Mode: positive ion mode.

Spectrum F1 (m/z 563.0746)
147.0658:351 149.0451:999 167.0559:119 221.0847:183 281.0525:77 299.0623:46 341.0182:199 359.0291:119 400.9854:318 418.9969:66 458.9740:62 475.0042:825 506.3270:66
Reads as siloxane background ion. RT 1013 s.

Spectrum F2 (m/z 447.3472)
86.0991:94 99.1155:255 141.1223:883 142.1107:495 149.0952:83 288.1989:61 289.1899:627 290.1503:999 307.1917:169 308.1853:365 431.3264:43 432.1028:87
Best ion formula, uncertain: C28H47O4+. Much of the strong signal is not assigned to this ion. RT 1019 s.

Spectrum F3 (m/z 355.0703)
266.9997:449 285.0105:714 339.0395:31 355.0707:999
Reads as siloxane background ion. RT 1022 s.

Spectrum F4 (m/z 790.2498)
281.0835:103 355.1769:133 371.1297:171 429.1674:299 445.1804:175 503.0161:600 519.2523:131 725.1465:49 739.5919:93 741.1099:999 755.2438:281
Reads as siloxane background ion. This scan alone may not settle the call. RT 1028 s.

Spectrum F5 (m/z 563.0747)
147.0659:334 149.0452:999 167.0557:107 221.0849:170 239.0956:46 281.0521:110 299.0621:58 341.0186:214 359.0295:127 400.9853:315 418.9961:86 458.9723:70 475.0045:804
Reads as siloxane background ion. RT 1033 s.

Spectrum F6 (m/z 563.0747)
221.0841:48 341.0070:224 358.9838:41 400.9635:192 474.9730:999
Reads as inorganic or metal-containing ion. This scan alone may not settle the call. RT 1033 s.

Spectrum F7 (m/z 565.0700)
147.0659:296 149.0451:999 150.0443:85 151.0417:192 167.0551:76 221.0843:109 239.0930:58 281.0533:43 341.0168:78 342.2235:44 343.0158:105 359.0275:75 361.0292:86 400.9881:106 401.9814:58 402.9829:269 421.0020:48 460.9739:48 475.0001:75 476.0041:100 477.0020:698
Reads as siloxane background ion. RT 1035 s.

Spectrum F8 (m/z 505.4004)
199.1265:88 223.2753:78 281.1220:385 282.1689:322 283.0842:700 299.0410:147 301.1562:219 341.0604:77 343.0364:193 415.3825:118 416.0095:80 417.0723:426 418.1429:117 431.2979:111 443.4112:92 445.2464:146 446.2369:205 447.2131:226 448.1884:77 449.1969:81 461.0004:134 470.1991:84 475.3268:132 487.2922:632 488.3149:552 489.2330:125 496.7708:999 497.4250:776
Best ion formula, uncertain: C30H53N2O4+. This scan alone may not settle the call. Much of the strong signal is not assigned to this ion. RT 1041 s.

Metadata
Species: Homo sapiens
Instrument: LTQ Velos ETD
Method: lipidomics LC-MS/MS positive mode
Material: cerebrospinal fluid
Clinical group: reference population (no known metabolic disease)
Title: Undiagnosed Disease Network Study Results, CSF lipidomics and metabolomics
